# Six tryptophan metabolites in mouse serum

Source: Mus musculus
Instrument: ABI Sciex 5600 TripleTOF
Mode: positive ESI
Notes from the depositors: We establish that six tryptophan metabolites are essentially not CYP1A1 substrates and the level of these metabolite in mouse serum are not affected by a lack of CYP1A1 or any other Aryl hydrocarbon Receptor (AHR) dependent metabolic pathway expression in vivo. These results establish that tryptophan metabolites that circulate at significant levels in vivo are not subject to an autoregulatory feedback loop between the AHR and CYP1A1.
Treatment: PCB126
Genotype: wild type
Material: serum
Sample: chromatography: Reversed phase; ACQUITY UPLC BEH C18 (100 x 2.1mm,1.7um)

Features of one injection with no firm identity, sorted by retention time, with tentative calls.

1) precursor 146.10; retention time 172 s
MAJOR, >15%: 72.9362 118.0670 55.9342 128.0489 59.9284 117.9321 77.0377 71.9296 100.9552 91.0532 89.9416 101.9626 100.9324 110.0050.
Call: Likely inorganic or metal-containing ion. A better scan would help confirm this. Confidence 0.78.

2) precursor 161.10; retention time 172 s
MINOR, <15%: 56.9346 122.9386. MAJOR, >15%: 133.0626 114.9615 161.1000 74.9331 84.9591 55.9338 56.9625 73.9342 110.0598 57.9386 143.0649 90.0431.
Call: Likely inorganic or metal-containing ion. A better scan would help confirm this. Confidence 0.78.

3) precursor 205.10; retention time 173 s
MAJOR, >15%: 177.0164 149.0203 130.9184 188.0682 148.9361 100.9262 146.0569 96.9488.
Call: Likely inorganic or metal-containing ion. A better scan would help confirm this. Confidence 0.78.

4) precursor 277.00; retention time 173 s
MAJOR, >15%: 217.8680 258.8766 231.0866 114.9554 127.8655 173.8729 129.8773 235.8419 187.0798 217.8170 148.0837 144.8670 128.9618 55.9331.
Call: Likely inorganic or metal-containing ion. A better scan would help confirm this. Confidence 0.78.

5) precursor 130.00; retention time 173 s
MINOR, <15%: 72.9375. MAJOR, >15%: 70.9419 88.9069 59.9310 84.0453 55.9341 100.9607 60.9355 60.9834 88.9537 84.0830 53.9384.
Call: Likely inorganic or metal-containing ion. Confidence 0.80.

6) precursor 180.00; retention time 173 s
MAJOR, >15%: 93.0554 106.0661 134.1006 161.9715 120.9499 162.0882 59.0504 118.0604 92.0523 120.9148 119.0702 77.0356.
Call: Likely inorganic or metal-containing ion. A better scan would help confirm this. Confidence 0.78.

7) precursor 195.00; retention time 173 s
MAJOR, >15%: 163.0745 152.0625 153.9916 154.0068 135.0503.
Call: Likely inorganic or metal-containing ion. A better scan would help confirm this. Confidence 0.78.

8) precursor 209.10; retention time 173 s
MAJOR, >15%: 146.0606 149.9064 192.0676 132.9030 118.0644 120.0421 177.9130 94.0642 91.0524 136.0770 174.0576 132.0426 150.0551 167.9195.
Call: Likely inorganic or metal-containing ion. A better scan would help confirm this. Confidence 0.78.

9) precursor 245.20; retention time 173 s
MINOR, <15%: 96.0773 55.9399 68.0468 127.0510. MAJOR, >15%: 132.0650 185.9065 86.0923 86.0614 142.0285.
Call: Likely inorganic or metal-containing ion. A better scan would help confirm this. Confidence 0.78.

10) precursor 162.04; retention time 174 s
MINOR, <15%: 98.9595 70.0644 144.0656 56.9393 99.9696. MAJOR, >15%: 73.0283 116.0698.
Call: No confident match or formula.

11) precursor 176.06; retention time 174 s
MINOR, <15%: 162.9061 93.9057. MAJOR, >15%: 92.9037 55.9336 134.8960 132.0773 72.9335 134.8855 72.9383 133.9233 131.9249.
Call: Likely inorganic or metal-containing ion. A better scan would help confirm this. Confidence 0.78.

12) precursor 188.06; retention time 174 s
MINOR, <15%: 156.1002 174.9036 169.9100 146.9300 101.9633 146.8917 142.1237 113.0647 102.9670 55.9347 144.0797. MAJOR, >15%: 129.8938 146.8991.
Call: Likely inorganic or metal-containing ion. Confidence 0.80.

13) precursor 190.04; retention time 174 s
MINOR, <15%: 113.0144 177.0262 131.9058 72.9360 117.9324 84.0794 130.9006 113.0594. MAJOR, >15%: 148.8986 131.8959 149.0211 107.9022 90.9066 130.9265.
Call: Likely inorganic or metal-containing ion. A better scan would help confirm this. Confidence 0.78. The spectrum may be mixed.

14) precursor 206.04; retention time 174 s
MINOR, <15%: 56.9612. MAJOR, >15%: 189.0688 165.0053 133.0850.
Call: Likely inorganic or metal-containing ion. A better scan would help confirm this. Confidence 0.78.

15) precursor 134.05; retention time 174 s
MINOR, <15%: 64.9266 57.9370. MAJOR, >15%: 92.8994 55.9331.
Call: Likely inorganic or metal-containing ion. Confidence 0.80.
